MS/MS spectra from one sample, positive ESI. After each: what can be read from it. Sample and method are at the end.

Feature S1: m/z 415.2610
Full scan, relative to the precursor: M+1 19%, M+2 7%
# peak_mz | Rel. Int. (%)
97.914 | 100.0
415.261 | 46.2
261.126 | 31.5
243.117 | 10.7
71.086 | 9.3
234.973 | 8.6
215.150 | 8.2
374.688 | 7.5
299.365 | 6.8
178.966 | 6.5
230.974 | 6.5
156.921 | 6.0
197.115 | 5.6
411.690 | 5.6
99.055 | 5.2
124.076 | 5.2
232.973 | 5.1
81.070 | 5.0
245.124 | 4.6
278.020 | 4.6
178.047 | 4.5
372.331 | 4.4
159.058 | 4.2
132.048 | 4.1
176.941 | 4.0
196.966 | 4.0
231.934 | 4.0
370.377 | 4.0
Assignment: Formula: undetermined. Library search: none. RT 686 s. Energy setting: 15.

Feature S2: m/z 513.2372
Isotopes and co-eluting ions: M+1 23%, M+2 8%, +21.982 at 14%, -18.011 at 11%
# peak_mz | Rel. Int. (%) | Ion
415.261 | 100.0 | C21H39N2O4S+ from *CC(C)(C)C(O)C(=O)NCCC(=O)NCCSC(=O)CCCCCCCCC
261.127 | 69.7 | 
416.264 | 24.7 | 
262.128 | 15.4 | 
134.957 | 9.7 | 
417.257 | 8.4 | 
359.100 | 7.9 | C11H24N2O7PS+ from *SCCNC(=O)CCNC(=O)C(O)C(C)(C)COP(=O)(O)O
159.059 | 6.9 | C6H11N2OS+
243.115 | 5.9 | 
99.055 | 5.3 | C4H7N2O+
98.025 | 5.1 | C4H4NO2+
184.097 | 4.9 | C9H14NO3+
376.949 | 4.7 | 
417.270 | 4.0 | 
142.088 | 3.9 | 
189.813 | 3.7 | 
114.036 | 3.7 | 
134.044 | 3.2 | 
283.268 | 3.0 | 
130.032 | 2.9 | 
113.059 | 2.8 | 
233.928 | 2.8 | 
378.744 | 2.8 | 
398.256 | 2.7 | 
132.047 | 2.6 | 
95.049 | 2.6 | 
96.081 | 2.5 | 
326.138 | 2.5 | 
Assignment: [M+H]+ of C21H41N2O8PS, probably decanoyl-4'-phosphopantetheine, CCCCCCCCCC(=O)SCCNC(=O)CCNC(=O)C(O)C(C)(C)COP(=O)(O)O. Likely class: Carboxylic acids and derivatives. RT 688 s. Energy setting: 15.
Ranked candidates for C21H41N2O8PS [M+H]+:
  0.73 decanoyl-4'-phosphopantetheine, CCCCCCCCCC(=O)SCCNC(=O)CCNC(=O)C(O)C(C)(C)COP(=O)(O)O
  0.27 other

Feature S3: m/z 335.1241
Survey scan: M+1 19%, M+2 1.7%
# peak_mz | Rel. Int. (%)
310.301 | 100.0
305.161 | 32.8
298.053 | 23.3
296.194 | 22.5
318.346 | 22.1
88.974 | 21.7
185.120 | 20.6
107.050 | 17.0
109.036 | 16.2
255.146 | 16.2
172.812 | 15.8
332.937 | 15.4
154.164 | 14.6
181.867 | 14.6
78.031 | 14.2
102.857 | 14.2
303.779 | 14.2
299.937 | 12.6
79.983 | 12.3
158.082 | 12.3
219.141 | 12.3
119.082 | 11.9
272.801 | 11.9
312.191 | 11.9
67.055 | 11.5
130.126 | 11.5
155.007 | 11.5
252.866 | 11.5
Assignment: Formula: undetermined. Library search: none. RT 721 s. Energy setting: 15.

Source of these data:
Acquired on: Waters SYNAPT G2-S
